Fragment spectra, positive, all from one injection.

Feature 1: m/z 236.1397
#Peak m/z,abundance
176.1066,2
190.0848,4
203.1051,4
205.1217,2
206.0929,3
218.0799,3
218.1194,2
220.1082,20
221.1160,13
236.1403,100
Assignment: C12H18N3O2+; most likely C12H17N3O2 as [M+H]+. No structure assigned. It comes off at 258 s.
Fragment ions: m/z 236.1403 C12H18N3O2+ (precursor) | m/z 221.1160 C11H15N3O2+• | m/z 220.1082 C11H14N3O2+ loss of CH4 | m/z 206.0929 C10H12N3O2+ loss of C2H6 | m/z 205.1217 C11H15N3O+• | m/z 203.1051 C11H13N3O+• | m/z 176.1066 C11H14NO+ loss of CH4N2O

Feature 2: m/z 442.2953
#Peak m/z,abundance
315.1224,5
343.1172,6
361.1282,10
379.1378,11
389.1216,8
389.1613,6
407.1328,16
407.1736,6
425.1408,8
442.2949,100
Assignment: No annotation. It comes off at 265 s.

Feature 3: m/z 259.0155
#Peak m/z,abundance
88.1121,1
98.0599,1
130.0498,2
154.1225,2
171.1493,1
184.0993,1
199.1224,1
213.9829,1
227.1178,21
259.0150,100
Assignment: No annotation. It comes off at 270 s.

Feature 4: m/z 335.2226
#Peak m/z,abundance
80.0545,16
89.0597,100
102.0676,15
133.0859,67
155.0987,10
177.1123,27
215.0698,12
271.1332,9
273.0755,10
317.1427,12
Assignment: C20H31O4+; most likely C20H30O4 as [M+H]+. No structure assigned. It comes off at 285 s.

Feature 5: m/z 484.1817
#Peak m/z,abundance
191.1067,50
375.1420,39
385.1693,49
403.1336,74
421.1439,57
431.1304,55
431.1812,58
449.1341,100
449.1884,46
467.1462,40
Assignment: C22H30NO11+; most likely C22H26O11 as [M+NH4]+. No structure assigned. It comes off at 289 s.

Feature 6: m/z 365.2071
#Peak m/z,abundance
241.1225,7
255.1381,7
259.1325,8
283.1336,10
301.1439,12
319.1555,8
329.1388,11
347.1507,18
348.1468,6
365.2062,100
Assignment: Unknown. It comes off at 292 s.

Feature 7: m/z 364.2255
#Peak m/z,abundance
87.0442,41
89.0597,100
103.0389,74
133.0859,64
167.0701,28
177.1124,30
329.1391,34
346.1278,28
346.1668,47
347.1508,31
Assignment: Low-mass fragments fit 133.0859 C6H13O3+, 103.0389 C4H7O3+, 89.0597 C4H9O2+, 87.0442 C4H7O2+. Commonly read as 133.0859 (polyethylene glycol unit), 89.0597 (polyethylene glycol unit), though other structures fit. It comes off at 299 s.

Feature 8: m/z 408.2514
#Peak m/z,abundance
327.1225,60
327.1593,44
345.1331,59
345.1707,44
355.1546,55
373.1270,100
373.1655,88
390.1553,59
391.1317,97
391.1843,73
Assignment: Unknown. It comes off at 314 s.

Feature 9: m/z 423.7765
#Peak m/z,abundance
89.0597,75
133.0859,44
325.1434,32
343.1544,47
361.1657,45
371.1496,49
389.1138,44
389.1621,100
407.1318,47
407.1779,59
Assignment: Low-mass fragments fit 133.0859 C6H13O3+, 89.0597 C4H9O2+. Commonly read as 133.0859 (polyethylene glycol unit), 89.0597 (polyethylene glycol unit), though other structures fit. It comes off at 315 s.

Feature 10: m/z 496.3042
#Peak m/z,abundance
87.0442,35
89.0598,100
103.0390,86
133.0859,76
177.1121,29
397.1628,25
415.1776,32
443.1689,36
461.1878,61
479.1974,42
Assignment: Low-mass fragments fit 133.0859 C6H13O3+, 103.0390 C4H7O3+, 89.0598 C4H9O2+, 87.0442 C4H7O2+. Commonly read as 133.0859 (polyethylene glycol unit), 89.0598 (polyethylene glycol unit), though other structures fit. Formula candidates: C23H47NO8P+ (46% of fragment height). It comes off at 335 s.

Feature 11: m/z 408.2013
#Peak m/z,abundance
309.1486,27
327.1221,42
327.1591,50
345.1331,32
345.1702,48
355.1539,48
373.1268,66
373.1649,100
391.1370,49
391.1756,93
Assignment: Precursor loses NH3 to 391.1756, H2O + NH3 to 373.1649. It comes off at 347 s.

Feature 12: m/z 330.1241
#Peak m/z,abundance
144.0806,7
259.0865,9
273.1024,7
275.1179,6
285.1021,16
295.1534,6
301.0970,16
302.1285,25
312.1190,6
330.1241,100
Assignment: C20H16N3O2+; most likely C20H15N3O2 as [M+H]+. No structure assigned. It comes off at 348 s.
Fragment ions: m/z 330.1241 C20H16N3O2+ (precursor) | m/z 302.1285 C19H16N3O+ loss of CO | m/z 301.0970 C19H13N2O2+ loss of CH3N | m/z 285.1021 C19H13N2O+ loss of CH3NO | m/z 275.1179 C18H15N2O+ loss of C2HNO | m/z 273.1024 C18H13N2O+ loss of C2H3NO | m/z 259.0865 C17H11N2O+ loss of C3H5NO | m/z 144.0806 C10H10N+

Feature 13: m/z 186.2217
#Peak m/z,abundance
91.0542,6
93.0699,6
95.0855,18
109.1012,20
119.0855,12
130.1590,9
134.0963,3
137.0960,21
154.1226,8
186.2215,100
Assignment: Ion formula probably C12H28N+. It comes off at 349 s.

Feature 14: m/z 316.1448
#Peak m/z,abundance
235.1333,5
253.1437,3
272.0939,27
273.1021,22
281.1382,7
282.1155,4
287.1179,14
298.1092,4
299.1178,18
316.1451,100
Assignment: C20H18N3O+; most likely C20H17N3O as [M+H]+. No structure assigned. It comes off at 357 s.
Fragment ions: m/z 316.1451 C20H18N3O+ (precursor) | m/z 299.1178 C20H15N2O+ loss of NH3 | m/z 298.1092 C20H14N2O+• | m/z 287.1179 C19H15N2O+ loss of CH3N | m/z 282.1155 C20H14N2+• | m/z 273.1021 C18H13N2O+ loss of C2H5N | m/z 272.0939 C18H12N2O+•

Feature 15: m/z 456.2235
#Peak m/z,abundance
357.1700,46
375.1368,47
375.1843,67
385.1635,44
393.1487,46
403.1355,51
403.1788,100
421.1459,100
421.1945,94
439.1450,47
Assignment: Ion formula C22H34NO9+; adduct and structure open. It comes off at 363 s.
Fragment ions: m/z 385.1635 C22H25O6+ loss of H9NO3 | m/z 357.1700 C21H25O5+ loss of CH9NO4

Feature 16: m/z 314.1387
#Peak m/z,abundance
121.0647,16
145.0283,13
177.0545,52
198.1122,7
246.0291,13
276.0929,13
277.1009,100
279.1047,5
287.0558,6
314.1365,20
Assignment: Ion formula C18H20NO4+; adduct and structure open. It comes off at 372 s.

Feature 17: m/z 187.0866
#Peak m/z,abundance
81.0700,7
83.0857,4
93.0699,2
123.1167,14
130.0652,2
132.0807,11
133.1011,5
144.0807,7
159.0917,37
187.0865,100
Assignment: C11H11N2O+; most likely C11H10N2O as [M+H]+. No structure assigned. Likely class: Indoles and derivatives. It comes off at 381 s.
Fragment ions: m/z 187.0865 C11H11N2O+ (precursor) | m/z 159.0917 C10H11N2+ loss of CO | m/z 144.0807 C10H10N+ loss of HNCO | m/z 132.0807 C9H10N+ loss of C2HNO | m/z 130.0652 C9H8N+ loss of C2H3NO | m/z 93.0699 C7H9+ loss of C4H2N2O

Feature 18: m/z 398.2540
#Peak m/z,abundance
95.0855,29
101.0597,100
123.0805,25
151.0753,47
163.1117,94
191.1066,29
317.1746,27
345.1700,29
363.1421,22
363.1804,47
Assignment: C21H36NO6+; most likely C21H32O6 as [M+NH4]+. No structure assigned. It comes off at 396 s.
Fragment ions: m/z 317.1746 C19H25O4+ loss of C2H11NO2 | m/z 191.1066 C12H15O2+ | m/z 163.1117 C11H15O+ | m/z 151.0753 C9H11O2+ | m/z 123.0805 C8H11O+ | m/z 101.0597 C5H9O2+ | m/z 95.0855 C7H11+

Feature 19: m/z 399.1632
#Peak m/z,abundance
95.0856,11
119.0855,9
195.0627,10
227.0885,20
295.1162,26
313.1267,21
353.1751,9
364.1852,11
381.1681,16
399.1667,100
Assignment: Low-mass fragments fit 119.0855 C9H11+, 95.0856 C7H11+. Formula candidates: C17H28NaO9+ (76% of fragment height). It comes off at 416 s.

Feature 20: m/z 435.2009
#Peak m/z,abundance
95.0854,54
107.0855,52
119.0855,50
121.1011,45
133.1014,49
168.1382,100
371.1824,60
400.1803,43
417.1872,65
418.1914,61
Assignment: Low-mass fragments fit 168.1382 C10H18NO+, 133.1014 C10H13+, 119.0855 C9H11+, 107.0855 C8H11+, 95.0854 C7H11+. It comes off at 425 s.

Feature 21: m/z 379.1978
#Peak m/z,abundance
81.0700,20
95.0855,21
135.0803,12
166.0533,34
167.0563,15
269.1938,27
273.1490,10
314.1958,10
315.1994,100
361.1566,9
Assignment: C17H32NO6S+; most likely C17H31NO6S as [M+H]+. No structure assigned. The selected precursor is its M+1 isotope peak. It comes off at 428 s.

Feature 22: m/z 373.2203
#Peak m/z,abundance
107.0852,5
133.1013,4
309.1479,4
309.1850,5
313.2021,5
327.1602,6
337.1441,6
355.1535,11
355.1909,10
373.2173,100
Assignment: Low-mass fragments fit 133.1013 C10H13+, 107.0852 C8H11+. It comes off at 433 s.

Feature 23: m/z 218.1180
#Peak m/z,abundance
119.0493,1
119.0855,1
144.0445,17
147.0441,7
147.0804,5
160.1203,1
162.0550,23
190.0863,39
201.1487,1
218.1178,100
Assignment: C13H16NO2+; most likely C13H15NO2 as [M+H]+. No structure assigned. It comes off at 442 s.
Structure candidates for C13H15NO2 [M+H]+, most likely first: 2,4-diethoxyquinoline, CCOc1cc(OCC)c2ccccc2n1, p=0.22 | none of these, p=0.78
Fragment ions: m/z 218.1178 C13H16NO2+ (precursor) | m/z 190.0863 C11H12NO2+ loss of C2H4 | m/z 162.0550 C9H8NO2+ loss of C4H8 | m/z 147.0804 C10H11O+ loss of C3H5NO | m/z 147.0441 C9H7O2+ loss of C4H9N | m/z 144.0445 C9H6NO+ loss of C4H10O

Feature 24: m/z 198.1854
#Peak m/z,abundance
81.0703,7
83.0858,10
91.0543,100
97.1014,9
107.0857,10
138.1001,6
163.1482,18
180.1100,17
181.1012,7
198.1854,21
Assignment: Ion formula C12H24NO+; adduct and structure open. This scan alone may not settle the call. It comes off at 445 s.
Fragment ions: m/z 198.1854 C12H24NO+ (precursor) | m/z 163.1482 C12H19+ loss of H2O + NH3 | m/z 107.0857 C8H11+ loss of C4H13NO | m/z 97.1014 C7H13+ | m/z 91.0543 C7H7+ | m/z 83.0858 C6H11+ | m/z 81.0703 C6H9+

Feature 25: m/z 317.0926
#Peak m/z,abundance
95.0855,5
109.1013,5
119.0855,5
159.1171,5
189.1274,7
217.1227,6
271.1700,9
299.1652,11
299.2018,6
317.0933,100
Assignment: Low-mass fragments fit 159.1171 C12H15+, 119.0855 C9H11+, 109.1013 C8H13+, 95.0855 C7H11+. It comes off at 461 s.

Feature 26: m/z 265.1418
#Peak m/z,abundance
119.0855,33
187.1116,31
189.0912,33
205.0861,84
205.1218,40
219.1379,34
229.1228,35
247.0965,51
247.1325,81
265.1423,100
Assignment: Low-mass fragments fit 119.0855 C9H11+. It comes off at 471 s.

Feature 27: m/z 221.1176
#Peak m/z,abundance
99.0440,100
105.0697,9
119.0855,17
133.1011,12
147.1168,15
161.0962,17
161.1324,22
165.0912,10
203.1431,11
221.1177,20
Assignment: Ion formula C13H17O3+; adduct and structure open. This scan alone may not settle the call. It comes off at 483 s.
Fragment ions: m/z 221.1177 C13H17O3+ (precursor) | m/z 165.0912 C10H13O2+ loss of C3H4O | m/z 161.0962 C11H13O+ loss of C2H4O2 | m/z 147.1168 C11H15+ loss of C2H2O3 | m/z 133.1011 C10H13+ loss of C3H4O3 | m/z 119.0855 C9H11+ | m/z 105.0697 C8H9+ | m/z 99.0440 C5H7O2+

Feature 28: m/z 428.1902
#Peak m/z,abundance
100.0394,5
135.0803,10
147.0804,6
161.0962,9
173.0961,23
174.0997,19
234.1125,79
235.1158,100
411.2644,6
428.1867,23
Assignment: Low-mass fragments fit 135.0803 C9H11O+, 100.0394 C4H6NO2+. It comes off at 488 s.

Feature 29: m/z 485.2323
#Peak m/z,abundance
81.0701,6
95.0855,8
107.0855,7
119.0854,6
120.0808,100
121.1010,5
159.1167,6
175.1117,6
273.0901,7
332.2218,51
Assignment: Formula candidates: C23H37N2O7S+ (100% of fragment height). Under C23H37N2O7S+: fragments: 332.2218 C20H30NO3+, 273.0901 C11H17N2O4S+, 175.1117 C12H15O+, 159.1167 C12H15+, 120.0808 C8H10N+, 119.0854 C9H11+, 107.0855 C8H11+, 95.0855 C7H11+, 81.0701 C6H9+. It comes off at 496 s.

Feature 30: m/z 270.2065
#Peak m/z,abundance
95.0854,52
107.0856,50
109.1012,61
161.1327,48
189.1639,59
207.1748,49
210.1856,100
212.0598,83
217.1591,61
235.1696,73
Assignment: C15H28NO3+; most likely C15H27NO3 as [M+H]+. No structure assigned. It comes off at 504 s.
Fragment ions: m/z 235.1696 C15H23O2+ loss of H2O + NH3 | m/z 217.1591 C15H21O+ loss of 2 H2O + NH3 | m/z 210.1856 C13H24NO+ loss of C2H4O2 | m/z 207.1748 C14H23O+ loss of CH5NO2 | m/z 189.1639 C14H21+ loss of CH7NO3 | m/z 161.1327 C12H17+ | m/z 109.1012 C8H13+ | m/z 107.0856 C8H11+ | m/z 95.0854 C7H11+

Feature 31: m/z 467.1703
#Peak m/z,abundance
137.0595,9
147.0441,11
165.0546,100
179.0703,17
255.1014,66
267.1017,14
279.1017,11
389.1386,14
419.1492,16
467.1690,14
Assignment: C26H27O8+; most likely C26H26O8 as [M+H]+. No structure assigned. It comes off at 504 s.
Fragment ions: m/z 467.1690 C26H27O8+ (precursor) | m/z 419.1492 C25H23O6+ loss of CH4O2 | m/z 389.1386 C24H21O5+ loss of C2H6O3 | m/z 279.1017 C18H15O3+ | m/z 267.1017 C17H15O3+ | m/z 255.1014 C16H15O3+ | m/z 179.0703 C10H11O3+ | m/z 165.0546 C9H9O3+ | m/z 147.0441 C9H7O2+ | m/z 137.0595 C8H9O2+

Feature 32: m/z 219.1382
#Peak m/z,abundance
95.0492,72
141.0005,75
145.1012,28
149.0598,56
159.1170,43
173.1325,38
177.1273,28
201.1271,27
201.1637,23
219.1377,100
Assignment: Ion formula C14H19O2+; adduct and structure open. It comes off at 510 s.
Fragment ions: m/z 219.1377 C14H19O2+ (precursor) | m/z 201.1271 C14H17O+ loss of H2O | m/z 177.1273 C12H17O+ loss of C2H2O | m/z 173.1325 C13H17+ loss of CH2O2 | m/z 159.1170 C12H15+ loss of C2H4O2 | m/z 149.0598 C9H9O2+ loss of C5H10 | m/z 145.1012 C11H13+ loss of C3H6O2 | m/z 95.0492 C6H7O+

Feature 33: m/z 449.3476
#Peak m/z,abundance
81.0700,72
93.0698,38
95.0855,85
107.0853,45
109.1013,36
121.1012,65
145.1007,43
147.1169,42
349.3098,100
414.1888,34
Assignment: Formula candidates: C24H49O7+ (95% of fragment height). Top candidate: [M+H]+ of C24H48O7. Under C24H49O7+: fragments: 349.3098 C23H41O2+, 147.1169 C11H15+, 145.1007 C11H13+, 109.1013 C8H13+, 107.0853 C8H11+, 95.0855 C7H11+, 93.0698 C7H9+, 81.0700 C6H9+. It comes off at 515 s.

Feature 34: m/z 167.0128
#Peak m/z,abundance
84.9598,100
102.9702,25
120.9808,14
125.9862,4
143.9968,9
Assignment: Likely inorganic or metal-containing ion. It comes off at 520 s.

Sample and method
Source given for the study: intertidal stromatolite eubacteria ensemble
Instrument: Q Exactive
Sample metadata: method: C18 reverse phase, positive ESI, Q Exactive; material: pool water (dissolved organic matter); setting: stromatolite barrage pool; site: S4; extract: methanol (100%)
Study: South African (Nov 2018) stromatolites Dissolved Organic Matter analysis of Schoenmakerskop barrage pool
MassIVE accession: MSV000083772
